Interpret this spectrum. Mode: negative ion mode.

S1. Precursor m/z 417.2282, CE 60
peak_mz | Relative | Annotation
59.014 | 100 | C2H3O2-
209.119 | 36 | C12H17O3-
163.113 | 22 | C11H15O-
220.930 | 7 | 
78.959 | 7 | 
163.902 | 6 | 
116.083 | 6 | 
111.990 | 6 | 
56.980 | 4 | 
Likely formula C24H34O6 ([M-H]-, ion C24H33O6-). RT 8.9 min.

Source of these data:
Mass spectrometer: Thermo Q Exactive Orbitrap
Preparation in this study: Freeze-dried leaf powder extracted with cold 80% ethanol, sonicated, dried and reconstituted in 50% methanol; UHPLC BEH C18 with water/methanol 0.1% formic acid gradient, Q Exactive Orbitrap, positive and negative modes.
This injection: method: negative mode; run type: standard; material: salicylic acid, abscisic acid, jasmonic acid, hydroxytyrosol mix; chromatography: Reversed phase; ACQUITY UPLC BEH C18 (100 x 2.1mm,1.7um)
Data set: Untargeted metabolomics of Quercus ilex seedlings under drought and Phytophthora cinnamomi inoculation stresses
